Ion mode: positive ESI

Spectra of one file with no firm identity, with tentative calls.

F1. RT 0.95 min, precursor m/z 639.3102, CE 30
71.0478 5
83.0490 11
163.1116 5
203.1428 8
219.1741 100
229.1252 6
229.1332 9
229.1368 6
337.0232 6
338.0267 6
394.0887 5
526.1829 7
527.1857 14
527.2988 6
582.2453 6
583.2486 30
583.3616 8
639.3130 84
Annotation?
Precursor loses C4H8 to 583.2486. Fragments with one fitting formula: 163.1116 C11H15O+, 83.0490 C5H7O+. No confident formula. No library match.

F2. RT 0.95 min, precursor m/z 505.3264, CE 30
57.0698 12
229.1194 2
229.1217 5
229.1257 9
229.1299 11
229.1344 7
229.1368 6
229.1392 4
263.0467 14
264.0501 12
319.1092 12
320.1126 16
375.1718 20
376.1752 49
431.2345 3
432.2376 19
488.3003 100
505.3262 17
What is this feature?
Precursor loses NH3 to 488.3003. Fragments with one fitting formula: 57.0698 C4H9+. No confident formula. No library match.

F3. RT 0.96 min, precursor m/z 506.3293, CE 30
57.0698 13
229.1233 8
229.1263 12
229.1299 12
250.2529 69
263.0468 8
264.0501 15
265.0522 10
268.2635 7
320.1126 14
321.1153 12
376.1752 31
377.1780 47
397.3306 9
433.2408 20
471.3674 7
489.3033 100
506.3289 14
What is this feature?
Precursor loses NH3 to 489.3033. Fragments with one fitting formula: 57.0698 C4H9+. No confident formula. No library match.

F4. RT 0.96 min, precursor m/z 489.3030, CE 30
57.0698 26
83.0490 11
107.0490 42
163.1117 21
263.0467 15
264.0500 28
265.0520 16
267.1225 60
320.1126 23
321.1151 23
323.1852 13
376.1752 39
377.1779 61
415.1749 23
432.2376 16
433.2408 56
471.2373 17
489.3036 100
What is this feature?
Best ion formula, uncertain: C29H44O4P+. What was isolated is the M+2 isotope of that ion.

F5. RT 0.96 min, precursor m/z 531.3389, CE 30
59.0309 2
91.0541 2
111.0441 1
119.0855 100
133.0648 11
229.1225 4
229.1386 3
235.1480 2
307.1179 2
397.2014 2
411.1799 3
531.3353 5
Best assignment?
Fragments with one fitting formula: 119.0855 C9H11+. Tentative formulas, best first: C25H47N4O8+ 0.12. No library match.

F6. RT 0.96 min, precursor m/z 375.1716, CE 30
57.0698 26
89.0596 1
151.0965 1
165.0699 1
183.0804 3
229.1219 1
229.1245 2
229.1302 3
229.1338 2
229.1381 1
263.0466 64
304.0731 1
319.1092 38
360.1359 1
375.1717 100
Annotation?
Best ion formula, uncertain: C21H28O4P+. Estimated probability 0.70.
Possible structures for C21H27O4P [M+H]+ (probability): 18% CC(C)(C)c1ccc2c(c1)Cc1cc(C(C)(C)C)ccc1OP(=O)(O)O2; 3% CC(C)(C)c1cc(CP2(=O)Oc3ccccc3O2)cc(C(C)(C)C)c1O; 79% other
Assigned peaks: 57.0698 = C4H9+; 183.0804 = C13H11O+; 263.0466 = C13H12O4P+; 319.1092 = C17H20O4P+ loss of C4H8; 375.1717 = C21H28O4P+ precursor

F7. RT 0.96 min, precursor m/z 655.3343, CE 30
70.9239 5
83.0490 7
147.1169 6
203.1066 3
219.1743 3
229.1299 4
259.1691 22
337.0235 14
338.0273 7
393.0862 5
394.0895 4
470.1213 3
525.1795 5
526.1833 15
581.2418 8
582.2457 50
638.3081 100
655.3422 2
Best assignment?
Best ion formula, uncertain: C33H54NO8P2+. What was isolated is the M+1 isotope of that ion.

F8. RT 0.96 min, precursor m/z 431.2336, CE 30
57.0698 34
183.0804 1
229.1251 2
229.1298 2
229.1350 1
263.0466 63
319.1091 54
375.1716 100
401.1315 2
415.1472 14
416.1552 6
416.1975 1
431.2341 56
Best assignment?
C25H36O4P+; most likely C25H35O4P as [M+H]+. No structure assigned. Estimated probability 0.72.
Assigned peaks: 57.0698 = C4H9+; 263.0466 = C13H12O4P+; 319.1091 = C17H20O4P+; 375.1716 = C21H28O4P+ loss of C4H8; 431.2341 = C25H36O4P+ precursor

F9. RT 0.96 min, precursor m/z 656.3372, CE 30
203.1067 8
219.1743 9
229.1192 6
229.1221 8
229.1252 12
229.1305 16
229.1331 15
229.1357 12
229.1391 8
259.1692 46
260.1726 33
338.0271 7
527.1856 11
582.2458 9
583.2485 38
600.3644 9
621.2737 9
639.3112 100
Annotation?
Best ion formula, uncertain: C33H54NO8P2+. What was isolated is the M+2 isotope of that ion.

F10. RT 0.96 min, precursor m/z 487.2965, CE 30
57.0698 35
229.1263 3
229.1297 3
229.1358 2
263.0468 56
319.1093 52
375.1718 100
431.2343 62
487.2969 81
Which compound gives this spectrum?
Tentatively CC(C)(C)c1cc2c(c(C(C)(C)C)c1)OP(=O)(O)Oc1c(cc(C(C)(C)C)cc1C(C)(C)C)C2 (C29H43O4P, [M+H]+). Likely class: Organic phosphoric acids and derivatives. Estimated probability 0.53.
Possible structures for C29H43O4P [M+H]+ (probability): 53% CC(C)(C)c1cc2c(c(C(C)(C)C)c1)OP(=O)(O)Oc1c(cc(C(C)(C)C)cc1C(C)(C)C)C2; 4% CC(C)(C)c1ccc2c(C(C)(C)C)c1Cc1c(C(C)(C)C)ccc(c1C(C)(C)C)OP(=O)(O)O2; 4% COP1(=O)Oc2c(cc(C(C)(C)C)cc2C(C)(C)C)-c2cc(C(C)(C)C)cc(C(C)(C)C)c2O1; 4% CC(C)(C)c1cc2c(c(C(C)(C)C)c1)Cc1c(cc(C(C)(C)C)cc1C(C)(C)C)OP(=O)(O)O2; 35% other
Assigned peaks: 57.0698 = C4H9+; 263.0468 = C13H12O4P+; 319.1093 = C17H20O4P+; 375.1718 = C21H28O4P+; 431.2343 = C25H36O4P+ loss of C4H8; 487.2969 = C29H44O4P+ precursor

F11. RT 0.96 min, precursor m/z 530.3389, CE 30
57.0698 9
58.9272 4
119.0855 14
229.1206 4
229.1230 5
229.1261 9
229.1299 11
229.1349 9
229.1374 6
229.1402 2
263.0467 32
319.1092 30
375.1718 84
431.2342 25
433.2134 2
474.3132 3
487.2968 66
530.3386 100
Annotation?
Fragments with one fitting formula: 119.0855 C9H11+, 57.0698 C4H9+. No confident formula. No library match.

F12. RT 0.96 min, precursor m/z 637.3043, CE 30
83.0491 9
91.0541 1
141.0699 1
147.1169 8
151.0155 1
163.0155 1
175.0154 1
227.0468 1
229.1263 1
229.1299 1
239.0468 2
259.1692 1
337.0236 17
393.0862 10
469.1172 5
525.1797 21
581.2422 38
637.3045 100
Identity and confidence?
Tentatively CC(C)(C)c1ccc(OP2(=O)OCC3(CO2)COP(=O)(Oc2ccc(C(C)(C)C)cc2C(C)(C)C)OC3)c(C(C)(C)C)c1 (C33H50O8P2, [M+H]+). Estimated probability 0.64.
Possible structures for C33H50O8P2 [M+H]+ (probability): 64% CC(C)(C)c1ccc(OP2(=O)OCC3(CO2)COP(=O)(Oc2ccc(C(C)(C)C)cc2C(C)(C)C)OC3)c(C(C)(C)C)c1; 36% other
Assigned peaks: 83.0491 = C5H7O+; 147.1169 = C11H15+; 239.0468 = C11H12O4P+; 337.0236 = C11H15O8P2+; 393.0862 = C15H23O8P2+; 469.1172 = C21H27O8P2+; 525.1797 = C25H35O8P2+; 581.2422 = C29H43O8P2+ loss of C4H8; 637.3045 = C33H51O8P2+ precursor

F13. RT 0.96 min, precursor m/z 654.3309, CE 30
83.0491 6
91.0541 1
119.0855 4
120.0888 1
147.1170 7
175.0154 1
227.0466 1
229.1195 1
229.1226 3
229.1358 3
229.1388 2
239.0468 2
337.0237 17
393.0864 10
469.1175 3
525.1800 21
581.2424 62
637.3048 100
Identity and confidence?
Tentatively CC(C)(C)c1ccc(OP2(=O)OCC3(CO2)COP(=O)(Oc2ccc(C(C)(C)C)cc2C(C)(C)C)OC3)c(C(C)(C)C)c1 (C33H50O8P2, [M+NH4]+). Likely class: Organic phosphoric acids and derivatives. Estimated probability 0.66.
Possible structures for C33H50O8P2 [M+NH4]+ (probability): 66% CC(C)(C)c1ccc(OP2(=O)OCC3(CO2)COP(=O)(Oc2ccc(C(C)(C)C)cc2C(C)(C)C)OC3)c(C(C)(C)C)c1; 34% other
Assigned peaks: 83.0491 = C5H7O+; 119.0855 = C9H11+; 147.1170 = C11H15+; 337.0237 = C11H15O8P2+; 393.0864 = C15H23O8P2+; 525.1800 = C25H35O8P2+; 581.2424 = C29H43O8P2+ loss of C4H11N; 637.3048 = C33H51O8P2+ loss of NH3

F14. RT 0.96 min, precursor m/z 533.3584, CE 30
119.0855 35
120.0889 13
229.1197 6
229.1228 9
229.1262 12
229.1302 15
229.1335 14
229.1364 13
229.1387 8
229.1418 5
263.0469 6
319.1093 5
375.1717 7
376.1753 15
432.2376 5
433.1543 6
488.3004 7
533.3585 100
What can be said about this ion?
Precursor loses C2H7N to 488.3004. Fragments with one fitting formula: 119.0855 C9H11+. No confident formula. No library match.

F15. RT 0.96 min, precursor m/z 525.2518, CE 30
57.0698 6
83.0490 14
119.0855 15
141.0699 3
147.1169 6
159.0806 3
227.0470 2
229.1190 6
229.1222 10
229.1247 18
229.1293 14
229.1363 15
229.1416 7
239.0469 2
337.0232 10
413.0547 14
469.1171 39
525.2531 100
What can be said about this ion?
Best ion formula, uncertain: C29H43KO4P+. This ion alone may not settle the call.

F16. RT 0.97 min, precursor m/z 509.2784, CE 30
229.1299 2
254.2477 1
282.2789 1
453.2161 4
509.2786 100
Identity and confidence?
Ion formula C29H43NaO4P+; adduct and structure open. This ion alone may not settle the call.

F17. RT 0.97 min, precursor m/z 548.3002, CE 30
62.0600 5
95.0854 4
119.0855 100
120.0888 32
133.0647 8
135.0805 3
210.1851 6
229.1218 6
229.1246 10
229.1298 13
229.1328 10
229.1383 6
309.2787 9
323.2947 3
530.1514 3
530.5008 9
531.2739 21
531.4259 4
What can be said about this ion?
Precursor loses NH3 to 531.2739. Fragments with one fitting formula: 119.0855 C9H11+, 62.0600 C2H8NO+. No confident formula. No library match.

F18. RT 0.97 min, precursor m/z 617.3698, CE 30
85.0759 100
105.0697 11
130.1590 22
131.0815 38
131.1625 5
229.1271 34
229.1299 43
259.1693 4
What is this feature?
Fragments with one fitting formula: 131.0815 C5H11N2O2+, 130.1590 C8H20N+, 105.0697 C8H9+, 85.0759 C4H9N2+. No confident formula. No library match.

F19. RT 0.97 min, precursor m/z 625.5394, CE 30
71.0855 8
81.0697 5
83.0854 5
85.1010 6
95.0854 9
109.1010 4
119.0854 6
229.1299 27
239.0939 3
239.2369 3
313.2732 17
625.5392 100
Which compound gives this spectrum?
Best ion formula, uncertain: C38H73O6+. Estimated probability 0.82.
Assigned peaks: 71.0855 = C5H11+; 81.0697 = C6H9+; 83.0854 = C6H11+; 85.1010 = C6H13+; 95.0854 = C7H11+; 109.1010 = C8H13+; 119.0854 = C9H11+; 239.2369 = C16H31O+; 313.2732 = C19H37O3+; 625.5392 = C38H73O6+ precursor

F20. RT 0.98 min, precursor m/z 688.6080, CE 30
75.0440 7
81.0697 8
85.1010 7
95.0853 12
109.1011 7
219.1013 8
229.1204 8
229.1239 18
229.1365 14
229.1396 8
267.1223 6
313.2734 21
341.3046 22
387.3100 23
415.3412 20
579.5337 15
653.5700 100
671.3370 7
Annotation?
Best ion formula, uncertain: C40H82NO7+. Estimated probability 0.65.
Assigned peaks: 75.0440 = C3H7O2+; 81.0697 = C6H9+; 85.1010 = C6H13+; 95.0853 = C7H11+; 109.1011 = C8H13+; 219.1013 = C13H15O3+; 313.2734 = C19H37O3+; 341.3046 = C21H41O3+; 387.3100 = C22H43O5+; 415.3412 = C24H47O5+; 579.5337 = C37H71O4+; 653.5700 = C40H77O6+ loss of H2O + NH3

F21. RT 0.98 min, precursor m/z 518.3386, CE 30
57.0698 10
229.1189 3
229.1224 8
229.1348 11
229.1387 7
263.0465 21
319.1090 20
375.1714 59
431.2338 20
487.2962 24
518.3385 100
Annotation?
Precursor loses CH5N to 487.2962. Fragments with one fitting formula: 57.0698 C4H9+. No confident formula. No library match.

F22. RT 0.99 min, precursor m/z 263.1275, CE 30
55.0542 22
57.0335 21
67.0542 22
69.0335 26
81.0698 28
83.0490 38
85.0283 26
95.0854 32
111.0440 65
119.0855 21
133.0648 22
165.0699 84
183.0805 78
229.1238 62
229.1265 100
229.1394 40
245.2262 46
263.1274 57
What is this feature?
Best ion formula, uncertain: C15H19O4+. Estimated probability 0.78.
Assigned peaks: 55.0542 = C4H7+; 57.0335 = C3H5O+; 67.0542 = C5H7+; 69.0335 = C4H5O+; 81.0698 = C6H9+; 83.0490 = C5H7O+; 85.0283 = C4H5O2+; 95.0854 = C7H11+; 111.0440 = C6H7O2+; 119.0855 = C9H11+; 133.0648 = C9H9O+; 165.0699 = C13H9+ loss of C2H10O4; 183.0805 = C13H11O+ loss of C2H8O3; 263.1274 = C15H19O4+ precursor

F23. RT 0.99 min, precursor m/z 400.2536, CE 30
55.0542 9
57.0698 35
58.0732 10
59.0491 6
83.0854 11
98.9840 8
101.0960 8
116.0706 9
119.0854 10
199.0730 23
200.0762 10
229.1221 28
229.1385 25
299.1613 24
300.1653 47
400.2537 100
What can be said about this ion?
Fragments with one fitting formula: 119.0854 C9H11+, 116.0706 C5H10NO2+, 101.0960 C6H13O+, 83.0854 C6H11+, 59.0491 C3H7O+, 57.0698 C4H9+, 55.0542 C4H7+. Tentative formulas, best first: C17H38NO9+ 0.15. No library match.

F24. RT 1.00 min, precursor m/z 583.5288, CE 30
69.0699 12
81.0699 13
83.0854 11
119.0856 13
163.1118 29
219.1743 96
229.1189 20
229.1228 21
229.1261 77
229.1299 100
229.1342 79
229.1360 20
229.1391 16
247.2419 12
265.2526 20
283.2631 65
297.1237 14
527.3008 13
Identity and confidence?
Best ion formula, uncertain: C36H71O5+.

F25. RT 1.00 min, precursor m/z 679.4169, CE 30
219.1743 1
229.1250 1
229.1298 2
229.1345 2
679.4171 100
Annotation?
Ion formula C39H60NaO8+; adduct and structure open. This ion alone may not settle the call.
